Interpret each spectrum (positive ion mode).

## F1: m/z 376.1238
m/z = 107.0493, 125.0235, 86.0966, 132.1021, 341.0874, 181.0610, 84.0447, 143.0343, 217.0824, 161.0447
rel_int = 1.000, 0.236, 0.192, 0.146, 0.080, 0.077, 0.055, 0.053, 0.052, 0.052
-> Small ions: 143.0343 C6H7O4+, 132.1021 C6H14NO2+, 125.0235 C6H5O3+, 107.0493 C7H7O+, 86.0966 C5H12N+, 84.0447 C4H6NO+. It comes off at 94 s.

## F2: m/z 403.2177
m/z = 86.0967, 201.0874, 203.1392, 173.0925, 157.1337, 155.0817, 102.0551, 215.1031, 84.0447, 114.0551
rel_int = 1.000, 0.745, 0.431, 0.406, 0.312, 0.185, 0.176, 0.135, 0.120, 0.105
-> C17H31N4O7+; most likely C17H30N4O7 as [M+H]+. No structure assigned. Confidence 0.89. It comes off at 95 s.
Peak formulas, by exact mass: m/z 84.0447 C4H6NO+; m/z 86.0967 C5H12N+; m/z 102.0551 C4H8NO2+; m/z 114.0551 C5H8NO2+; m/z 155.0817 C7H11N2O2+; m/z 157.1337 C8H17N2O+; m/z 173.0925 C7H13N2O3+; m/z 201.0874 C8H13N2O4+; m/z 203.1392 C9H19N2O3+; m/z 215.1031 C9H15N2O4+

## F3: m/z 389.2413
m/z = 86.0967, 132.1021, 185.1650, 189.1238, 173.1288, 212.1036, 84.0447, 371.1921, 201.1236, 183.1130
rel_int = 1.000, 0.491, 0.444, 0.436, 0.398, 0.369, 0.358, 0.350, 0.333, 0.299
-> Small ions: 173.1288 C8H17N2O2+, 132.1021 C6H14NO2+, 86.0967 C5H12N+, 84.0447 C4H6NO+. It comes off at 97 s.

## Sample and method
Source: Mus musculus
MS platform: Q Exactive
This injection: material: feces
Data set: IHCair BSH mouse fecal QE
